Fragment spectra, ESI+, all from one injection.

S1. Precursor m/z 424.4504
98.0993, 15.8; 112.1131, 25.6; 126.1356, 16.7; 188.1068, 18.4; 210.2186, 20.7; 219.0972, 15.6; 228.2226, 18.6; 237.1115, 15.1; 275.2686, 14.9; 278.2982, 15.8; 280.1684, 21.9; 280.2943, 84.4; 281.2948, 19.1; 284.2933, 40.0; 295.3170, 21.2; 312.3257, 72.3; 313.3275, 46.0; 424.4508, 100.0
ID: Tentative composition C28H58NO+. A better scan would help confirm this. Much of the strong signal is not assigned to this ion. It comes off at 673 s.

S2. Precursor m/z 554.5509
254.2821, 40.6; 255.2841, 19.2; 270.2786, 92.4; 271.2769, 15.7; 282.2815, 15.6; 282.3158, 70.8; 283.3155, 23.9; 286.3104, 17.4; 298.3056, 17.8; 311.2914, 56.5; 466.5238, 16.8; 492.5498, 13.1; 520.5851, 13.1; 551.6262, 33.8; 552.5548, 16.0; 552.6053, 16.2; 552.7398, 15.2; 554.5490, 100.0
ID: Formula candidates: C35H72NO3+ 0.25. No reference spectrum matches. It comes off at 680 s.

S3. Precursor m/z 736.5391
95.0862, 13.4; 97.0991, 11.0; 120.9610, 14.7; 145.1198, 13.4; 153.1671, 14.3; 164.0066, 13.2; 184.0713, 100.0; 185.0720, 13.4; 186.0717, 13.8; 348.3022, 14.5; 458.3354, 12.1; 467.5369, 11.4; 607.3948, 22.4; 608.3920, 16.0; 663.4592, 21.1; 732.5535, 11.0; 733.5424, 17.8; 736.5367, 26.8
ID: A weak lead: PS O-33:0, C39H78NO9P, [M+H]+. A better scan would help confirm this. Estimated probability 0.55. It comes off at 687 s.
Peaks: 95.0862 C7H11+; 458.3354 C25H49NO4P+; 607.3948 C31H60O9P+; 608.3920 C30H59NO9P+; 663.4592 C35H68O9P+

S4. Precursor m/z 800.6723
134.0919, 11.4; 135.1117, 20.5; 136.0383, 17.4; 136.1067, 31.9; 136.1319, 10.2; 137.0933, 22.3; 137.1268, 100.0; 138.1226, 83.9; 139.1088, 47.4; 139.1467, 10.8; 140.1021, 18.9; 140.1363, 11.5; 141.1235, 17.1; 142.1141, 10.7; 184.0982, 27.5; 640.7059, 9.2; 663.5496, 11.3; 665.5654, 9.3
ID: Small ions: 139.1467 C10H19+, 135.1117 C5H15N2O2+. Formula: undetermined. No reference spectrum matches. It comes off at 690 s.

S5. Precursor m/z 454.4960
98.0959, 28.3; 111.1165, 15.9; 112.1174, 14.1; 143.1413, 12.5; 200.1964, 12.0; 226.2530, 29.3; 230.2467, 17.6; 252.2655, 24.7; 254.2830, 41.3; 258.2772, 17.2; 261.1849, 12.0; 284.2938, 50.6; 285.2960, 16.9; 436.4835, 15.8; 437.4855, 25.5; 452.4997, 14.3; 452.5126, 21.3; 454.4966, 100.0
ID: Tentative composition C30H64NO+. It comes off at 700 s.

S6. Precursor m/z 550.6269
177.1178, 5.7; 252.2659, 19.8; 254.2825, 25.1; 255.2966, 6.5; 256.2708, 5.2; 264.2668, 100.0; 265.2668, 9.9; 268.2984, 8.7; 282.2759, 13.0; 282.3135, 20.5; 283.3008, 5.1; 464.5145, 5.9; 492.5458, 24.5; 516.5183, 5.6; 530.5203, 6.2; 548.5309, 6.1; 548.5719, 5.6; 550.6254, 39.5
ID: Tentative composition C38H80N+. It comes off at 711 s.

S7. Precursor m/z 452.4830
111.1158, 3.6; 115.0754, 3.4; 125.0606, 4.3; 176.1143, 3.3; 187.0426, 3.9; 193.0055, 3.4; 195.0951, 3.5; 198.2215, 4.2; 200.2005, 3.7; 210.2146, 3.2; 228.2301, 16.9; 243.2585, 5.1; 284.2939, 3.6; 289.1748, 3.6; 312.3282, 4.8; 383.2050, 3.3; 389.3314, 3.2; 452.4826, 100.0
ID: Tentative composition C30H62NO+. A better scan would help confirm this. It comes off at 736 s.

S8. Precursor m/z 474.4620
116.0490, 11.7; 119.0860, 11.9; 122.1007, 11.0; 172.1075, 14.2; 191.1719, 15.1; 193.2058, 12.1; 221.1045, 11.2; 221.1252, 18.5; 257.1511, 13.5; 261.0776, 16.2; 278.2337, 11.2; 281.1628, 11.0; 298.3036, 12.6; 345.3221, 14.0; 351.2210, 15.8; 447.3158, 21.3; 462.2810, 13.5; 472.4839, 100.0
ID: Tentative composition C30H61NNaO+. Another ion of the same compound would help confirm this. Much of the strong signal is not assigned to this ion. It comes off at 739 s.

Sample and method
Organism or sample type: Homo sapiens
Instrument: maXis
Study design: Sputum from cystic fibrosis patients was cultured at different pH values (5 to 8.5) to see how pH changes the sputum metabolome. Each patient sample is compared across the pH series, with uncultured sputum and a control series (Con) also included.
Clinical group: cystic fibrosis
Dose: pH 6
Treatment: culture in medium at set pH
Material: cystic fibrosis sputum
Study: WinCF pH Experiment Dec 2015
Repository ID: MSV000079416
